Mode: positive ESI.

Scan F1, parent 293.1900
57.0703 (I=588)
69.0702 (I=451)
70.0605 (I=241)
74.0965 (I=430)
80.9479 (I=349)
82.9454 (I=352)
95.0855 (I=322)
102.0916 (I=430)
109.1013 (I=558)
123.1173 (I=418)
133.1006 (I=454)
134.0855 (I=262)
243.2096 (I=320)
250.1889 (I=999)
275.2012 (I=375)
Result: Small ions: 133.1006 C10H13+, 123.1173 C9H15+, 109.1013 C8H13+, 102.0916 C5H12NO+, 95.0855 C7H11+, 74.0965 C4H12N+, 69.0702 C5H9+, 57.0703 C4H9+. Retention time: 257 s.

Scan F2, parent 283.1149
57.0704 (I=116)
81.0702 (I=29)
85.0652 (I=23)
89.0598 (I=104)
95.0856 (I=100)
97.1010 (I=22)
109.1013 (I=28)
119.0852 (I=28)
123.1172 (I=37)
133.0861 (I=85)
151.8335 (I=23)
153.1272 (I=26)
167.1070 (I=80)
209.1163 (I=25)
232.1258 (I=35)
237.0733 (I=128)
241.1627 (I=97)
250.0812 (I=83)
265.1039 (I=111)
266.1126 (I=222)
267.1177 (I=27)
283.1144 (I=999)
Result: Candidate ion formulas, none certain: C12H20NaO6+ (score 0.18, explains 84%). Losses from the precursor: H2O to 265.1039, C2H6O to 237.0733. Small ions: 123.1172 C9H15+, 119.0852 C9H11+, 109.1013 C8H13+, 97.1010 C7H13+, 95.0856 C7H11+, 89.0598 C4H9O2+, 85.0652 C5H9O+, 81.0702 C6H9+, 57.0704 C4H9+. Often a marker: 89.0598 (polyethylene glycol unit); isomers are possible. Retention time: 226 s.

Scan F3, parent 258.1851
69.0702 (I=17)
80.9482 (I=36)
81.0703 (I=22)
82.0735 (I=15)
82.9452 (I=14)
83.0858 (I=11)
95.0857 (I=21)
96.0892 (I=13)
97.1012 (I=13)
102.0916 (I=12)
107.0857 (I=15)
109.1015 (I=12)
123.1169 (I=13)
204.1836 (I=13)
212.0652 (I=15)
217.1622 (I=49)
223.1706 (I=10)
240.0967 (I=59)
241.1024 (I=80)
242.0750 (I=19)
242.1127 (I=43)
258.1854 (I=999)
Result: Tentative composition C17H24NO+. Retention time: 226 s.

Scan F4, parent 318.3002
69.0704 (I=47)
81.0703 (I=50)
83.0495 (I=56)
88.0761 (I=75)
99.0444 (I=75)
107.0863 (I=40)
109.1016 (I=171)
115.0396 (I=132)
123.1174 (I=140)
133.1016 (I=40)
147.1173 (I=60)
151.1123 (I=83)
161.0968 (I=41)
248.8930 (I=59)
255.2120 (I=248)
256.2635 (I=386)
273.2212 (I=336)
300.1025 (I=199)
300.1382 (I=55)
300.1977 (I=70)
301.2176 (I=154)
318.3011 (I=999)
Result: Ion formula C18H40NO3+; adduct and structure open. Retention time: 212 s.

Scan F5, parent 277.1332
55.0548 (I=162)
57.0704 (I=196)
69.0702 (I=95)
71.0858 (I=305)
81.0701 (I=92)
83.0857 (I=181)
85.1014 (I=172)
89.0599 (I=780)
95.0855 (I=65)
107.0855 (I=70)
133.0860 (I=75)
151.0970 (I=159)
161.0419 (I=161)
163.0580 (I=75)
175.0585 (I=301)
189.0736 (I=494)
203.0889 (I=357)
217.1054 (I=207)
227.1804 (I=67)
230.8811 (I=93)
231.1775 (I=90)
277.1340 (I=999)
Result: Small ions: 107.0855 C8H11+, 95.0855 C7H11+, 89.0599 C4H9O2+, 85.1014 C6H13+, 83.0857 C6H11+, 81.0701 C6H9+, 71.0858 C5H11+, 69.0702 C5H9+, 57.0704 C4H9+, 55.0548 C4H7+. Often a marker: 89.0599 (polyethylene glycol unit); isomers are possible. Retention time: 245 s.

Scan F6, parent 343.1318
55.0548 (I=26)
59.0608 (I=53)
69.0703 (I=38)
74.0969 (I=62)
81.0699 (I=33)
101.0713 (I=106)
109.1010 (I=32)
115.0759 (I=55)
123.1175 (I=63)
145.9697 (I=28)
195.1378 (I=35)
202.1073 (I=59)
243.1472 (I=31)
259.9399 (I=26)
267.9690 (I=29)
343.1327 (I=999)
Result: Candidate ion formulas, none certain: C15H23N2O5S+ (score 0.36, explains 84%). Small ions: 123.1175 C9H15+, 115.0759 C6H11O2+, 109.1010 C8H13+, 101.0713 C4H9N2O+, 81.0699 C6H9+, 74.0969 C4H12N+, 69.0703 C5H9+, 59.0608 C2H7N2+, 55.0548 C4H7+. Retention time: 241 s.

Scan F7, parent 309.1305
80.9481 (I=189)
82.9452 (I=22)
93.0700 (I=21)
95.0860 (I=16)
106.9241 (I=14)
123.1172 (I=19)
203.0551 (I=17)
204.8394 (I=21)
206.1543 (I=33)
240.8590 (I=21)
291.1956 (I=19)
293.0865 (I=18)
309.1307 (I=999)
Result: Tentative composition C14H22NaO6+. Another ion of the same compound would help confirm this. Retention time: 208 s.

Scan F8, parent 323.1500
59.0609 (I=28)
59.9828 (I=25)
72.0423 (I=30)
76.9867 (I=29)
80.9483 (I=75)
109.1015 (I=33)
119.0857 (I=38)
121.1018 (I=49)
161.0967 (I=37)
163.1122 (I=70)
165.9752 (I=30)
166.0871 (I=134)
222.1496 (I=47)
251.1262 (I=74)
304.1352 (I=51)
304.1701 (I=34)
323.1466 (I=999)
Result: Losses from the precursor: C6H10O5 to 161.0967. Small ions: 166.0871 C9H12NO2+, 163.1122 C11H15O+, 121.1018 C9H13+, 119.0857 C9H11+, 109.1015 C8H13+, 59.0609 C2H7N2+. Retention time: 222 s.

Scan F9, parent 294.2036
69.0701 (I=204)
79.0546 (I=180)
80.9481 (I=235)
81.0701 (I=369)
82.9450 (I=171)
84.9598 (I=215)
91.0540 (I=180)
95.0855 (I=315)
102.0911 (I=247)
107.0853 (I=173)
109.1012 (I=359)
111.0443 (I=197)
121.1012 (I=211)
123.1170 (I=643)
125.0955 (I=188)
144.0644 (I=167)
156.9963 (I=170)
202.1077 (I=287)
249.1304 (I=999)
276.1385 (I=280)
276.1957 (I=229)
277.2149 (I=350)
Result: Likely formula C15H29NO3 ([M+Na]+, ion C15H29NNaO3+). Another ion of the same compound would help confirm this. Retention time: 210 s.
Peaks:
- 69.0701 C5H9+
- 79.0546 C6H7+
- 81.0701 C6H9+
- 91.0540 C7H7+
- 95.0855 C7H11+
- 102.0911 C5H12NO+
- 107.0853 C8H11+
- 109.1012 C8H13+
- 111.0443 C6H7O2+
- 121.1012 C9H13+
- 123.1170 C9H15+
- 125.0955 C8H13O+

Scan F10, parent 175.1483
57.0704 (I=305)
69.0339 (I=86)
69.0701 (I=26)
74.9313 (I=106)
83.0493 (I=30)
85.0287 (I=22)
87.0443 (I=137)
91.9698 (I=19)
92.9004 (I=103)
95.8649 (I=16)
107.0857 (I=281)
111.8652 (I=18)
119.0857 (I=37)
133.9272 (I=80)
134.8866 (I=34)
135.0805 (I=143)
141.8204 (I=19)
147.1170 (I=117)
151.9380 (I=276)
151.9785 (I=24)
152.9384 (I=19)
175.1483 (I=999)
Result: Ion formula C13H19+; adduct and structure open. Retention time: 231 s.

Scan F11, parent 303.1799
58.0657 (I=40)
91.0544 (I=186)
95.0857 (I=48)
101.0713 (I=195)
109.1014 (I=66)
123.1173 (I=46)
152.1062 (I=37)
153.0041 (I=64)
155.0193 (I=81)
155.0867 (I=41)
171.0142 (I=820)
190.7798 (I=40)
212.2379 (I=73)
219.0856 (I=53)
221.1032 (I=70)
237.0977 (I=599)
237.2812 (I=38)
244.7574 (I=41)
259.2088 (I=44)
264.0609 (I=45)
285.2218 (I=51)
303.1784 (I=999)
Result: Small ions: 123.1173 C9H15+, 109.1014 C8H13+, 101.0713 C4H9N2O+, 95.0857 C7H11+, 91.0544 C7H7+. Often a marker: 91.0544 (benzyl or tropylium); isomers are possible. Retention time: 278 s.

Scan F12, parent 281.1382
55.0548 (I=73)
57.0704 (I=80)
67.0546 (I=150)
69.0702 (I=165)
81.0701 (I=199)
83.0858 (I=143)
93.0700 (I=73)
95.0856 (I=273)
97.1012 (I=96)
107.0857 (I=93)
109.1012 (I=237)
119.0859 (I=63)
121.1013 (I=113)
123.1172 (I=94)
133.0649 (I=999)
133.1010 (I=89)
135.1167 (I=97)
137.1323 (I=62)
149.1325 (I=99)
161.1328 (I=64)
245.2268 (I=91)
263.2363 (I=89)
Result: Likely formula C15H20O5 ([M+H]+, ion C15H21O5+). Retention time: 246 s.
Peaks:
- 55.0548 C4H7+
- 57.0704 C4H9+
- 67.0546 C5H7+
- 69.0702 C5H9+
- 81.0701 C6H9+
- 83.0858 C6H11+
- 93.0700 C7H9+
- 95.0856 C7H11+
- 97.1012 C7H13+
- 107.0857 C8H11+
- 109.1012 C8H13+
- 119.0859 C9H11+
- 121.1013 C9H13+
- 123.1172 C9H15+
- 133.0649 C9H9O+
- 133.1010 C10H13+
- 135.1167 C10H15+
- 137.1323 C10H17+
- 149.1325 C11H17+
- 161.1328 C12H17+

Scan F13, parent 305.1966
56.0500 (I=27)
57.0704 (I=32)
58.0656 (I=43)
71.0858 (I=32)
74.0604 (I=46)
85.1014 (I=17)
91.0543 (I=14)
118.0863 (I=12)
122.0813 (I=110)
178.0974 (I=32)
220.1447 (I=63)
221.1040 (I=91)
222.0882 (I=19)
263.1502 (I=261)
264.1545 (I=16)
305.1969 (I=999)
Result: Likely formula C16H24N4O2 ([M+H]+, ion C16H25N4O2+). Retention time: 220 s.
Candidates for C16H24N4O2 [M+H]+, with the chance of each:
- 8-Cyclopentyl-1,3-dipropylxanthine, CCCn1c(=O)c2nc(C3CCCC3)[nH]c2n(CCC)c1=O, p=0.32
- something else, p=0.68
Peaks:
- 56.0500 C3H6N+
- 57.0704 C4H9+
- 58.0656 C3H8N+
- 71.0858 C5H11+
- 74.0604 C3H8NO+
- 85.1014 C6H13+
- 91.0543 C7H7+
- 118.0863 C5H12NO2+
- 178.0974 C9H12N3O+
- 220.1447 C12H18N3O+ (C4H7NO lost)
- 221.1040 C10H13N4O2+ (C6H12 lost)
- 263.1502 C13H19N4O2+ (C3H6 lost)
- 305.1969 precursor

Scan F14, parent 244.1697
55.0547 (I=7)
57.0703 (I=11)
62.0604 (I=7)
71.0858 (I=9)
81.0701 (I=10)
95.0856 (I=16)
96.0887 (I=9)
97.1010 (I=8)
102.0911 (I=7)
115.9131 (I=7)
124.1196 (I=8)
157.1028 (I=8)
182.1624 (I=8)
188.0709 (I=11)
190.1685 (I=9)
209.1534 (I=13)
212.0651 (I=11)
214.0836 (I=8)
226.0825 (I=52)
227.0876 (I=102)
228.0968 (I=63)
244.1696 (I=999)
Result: Tentative composition C16H22NO+. A better scan would help confirm this. Retention time: 212 s.

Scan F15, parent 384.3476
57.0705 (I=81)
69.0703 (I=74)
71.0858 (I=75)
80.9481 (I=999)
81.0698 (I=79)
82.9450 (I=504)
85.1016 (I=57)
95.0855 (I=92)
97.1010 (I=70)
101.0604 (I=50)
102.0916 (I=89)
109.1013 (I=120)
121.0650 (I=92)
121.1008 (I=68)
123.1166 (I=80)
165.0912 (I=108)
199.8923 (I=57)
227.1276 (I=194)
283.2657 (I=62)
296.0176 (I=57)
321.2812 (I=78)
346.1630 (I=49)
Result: Tentative composition C23H46NO3+. Some main peaks are unassigned, so the spectrum may be mixed. Retention time: 296 s.

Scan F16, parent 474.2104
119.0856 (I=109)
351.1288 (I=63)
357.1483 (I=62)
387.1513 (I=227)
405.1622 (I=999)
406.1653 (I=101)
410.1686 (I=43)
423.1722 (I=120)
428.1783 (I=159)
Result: Candidate ion formulas, none certain: C18H37NO11P+ (score 0.12, explains 86%). Small ions: 119.0856 C9H11+. Retention time: 255 s.

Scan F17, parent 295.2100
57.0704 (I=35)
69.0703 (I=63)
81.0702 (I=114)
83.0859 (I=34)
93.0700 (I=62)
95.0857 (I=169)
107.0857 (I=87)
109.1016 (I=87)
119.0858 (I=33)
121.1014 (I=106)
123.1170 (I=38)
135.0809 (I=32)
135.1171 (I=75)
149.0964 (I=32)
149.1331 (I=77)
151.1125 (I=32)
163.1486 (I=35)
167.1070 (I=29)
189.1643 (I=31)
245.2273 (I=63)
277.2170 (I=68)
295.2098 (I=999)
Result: Candidate ion formulas, none certain: C14H31O6+ (score 0.15, explains 86%); C18H31OS+ (score 0.08, explains 95%). Small ions: 163.1486 C12H19+, 151.1125 C10H15O+, 149.1331 C11H17+, 149.0964 C10H13O+, 135.1171 C10H15+, 135.0809 C9H11O+, 123.1170 C9H15+, 121.1014 C9H13+, 119.0858 C9H11+, 109.1016 C8H13+, 107.0857 C8H11+, 95.0857 C7H11+, 93.0700 C7H9+, 83.0859 C6H11+, 81.0702 C6H9+, 69.0703 C5H9+, 57.0704 C4H9+. Retention time: 277 s.

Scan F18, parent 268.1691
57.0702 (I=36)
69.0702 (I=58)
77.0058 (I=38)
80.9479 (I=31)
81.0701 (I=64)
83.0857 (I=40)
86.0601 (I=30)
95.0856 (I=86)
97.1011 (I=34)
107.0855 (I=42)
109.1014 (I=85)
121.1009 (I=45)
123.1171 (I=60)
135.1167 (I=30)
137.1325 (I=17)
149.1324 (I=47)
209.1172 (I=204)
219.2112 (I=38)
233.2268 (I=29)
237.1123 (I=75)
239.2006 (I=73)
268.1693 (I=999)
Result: Tentative composition C18H22NO+. Retention time: 252 s.
Peaks:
- 57.0702 C4H9+
- 69.0702 C5H9+
- 81.0701 C6H9+
- 83.0857 C6H11+
- 86.0601 C4H8NO+
- 95.0856 C7H11+
- 97.1011 C7H13+
- 107.0855 C8H11+
- 109.1014 C8H13+
- 121.1009 C9H13+
- 123.1171 C9H15+
- 135.1167 C10H15+
- 137.1325 C10H17+
- 149.1324 C11H17+
- 268.1693 precursor

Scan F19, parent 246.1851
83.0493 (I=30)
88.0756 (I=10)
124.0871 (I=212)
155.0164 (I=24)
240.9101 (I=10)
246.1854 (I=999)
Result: Tentative composition C16H24NO+. Another ion of the same compound would help confirm this. Retention time: 235 s.

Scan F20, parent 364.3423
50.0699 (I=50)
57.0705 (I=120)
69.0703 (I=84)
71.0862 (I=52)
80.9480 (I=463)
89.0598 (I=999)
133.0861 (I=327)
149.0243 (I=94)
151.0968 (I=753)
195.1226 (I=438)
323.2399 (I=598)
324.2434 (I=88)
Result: Likely formula C20H42O4 ([M+NH4]+, ion C20H46NO4+). Retention time: 294 s.
Candidates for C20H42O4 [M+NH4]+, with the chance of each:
- 2-[2-(2-tetradecoxyethoxy)ethoxy]ethanol, CCCCCCCCCCCCCCOCCOCCOCCO, p=0.46
- 2-[2-(2-tetradecan-7-yloxyethoxy)ethoxy]ethanol, CCCCCCCC(CCCCCC)OCCOCCOCCO, p=0.04
- 1-[2-[2-(2-heptoxyethoxy)ethoxy]ethoxy]heptane, CCCCCCCOCCOCCOCCOCCCCCCC, p=0.04
- 2-[2-(2-tetradecan-4-yloxyethoxy)ethoxy]ethanol, CCCCCCCCCCC(CCC)OCCOCCOCCO, p=0.03
- something else, p=0.43
Peaks:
- 57.0705 C4H9+
- 69.0703 C5H9+
- 71.0862 C5H11+
- 151.0968 C6H15O4+

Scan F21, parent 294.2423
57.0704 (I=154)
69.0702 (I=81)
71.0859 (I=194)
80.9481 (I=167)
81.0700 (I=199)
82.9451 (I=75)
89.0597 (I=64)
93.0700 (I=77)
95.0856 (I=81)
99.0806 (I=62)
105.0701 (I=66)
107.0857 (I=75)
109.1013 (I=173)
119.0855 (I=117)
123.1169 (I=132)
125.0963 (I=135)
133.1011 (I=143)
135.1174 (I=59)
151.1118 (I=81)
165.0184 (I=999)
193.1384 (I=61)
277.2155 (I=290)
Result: Ion formula C18H32NO2+; adduct and structure open. Retention time: 248 s.
Peaks:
- 57.0704 C4H9+
- 69.0702 C5H9+
- 71.0859 C5H11+
- 81.0700 C6H9+
- 93.0700 C7H9+
- 95.0856 C7H11+
- 99.0806 C6H11O+
- 105.0701 C8H9+
- 107.0857 C8H11+
- 109.1013 C8H13+
- 119.0855 C9H11+
- 123.1169 C9H15+
- 125.0963 C8H13O+
- 133.1011 C10H13+
- 135.1174 C10H15+
- 151.1118 C10H15O+
- 277.2155 C18H29O2+ (NH3 lost)

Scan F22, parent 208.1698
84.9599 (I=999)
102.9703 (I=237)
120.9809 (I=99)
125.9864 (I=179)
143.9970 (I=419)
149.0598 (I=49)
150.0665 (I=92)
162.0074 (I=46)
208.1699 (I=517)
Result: Tentative composition C13H22NO+. Another ion of the same compound would help confirm this. Some main peaks are unassigned, so the spectrum may be mixed. Retention time: 205 s.

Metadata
Source given for the study: environmental samples
Acquired on: Q Exactive
Preparation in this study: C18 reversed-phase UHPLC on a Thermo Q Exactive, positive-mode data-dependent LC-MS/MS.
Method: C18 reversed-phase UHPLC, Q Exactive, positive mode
Study: EMP 500 Metabolomics
Tags: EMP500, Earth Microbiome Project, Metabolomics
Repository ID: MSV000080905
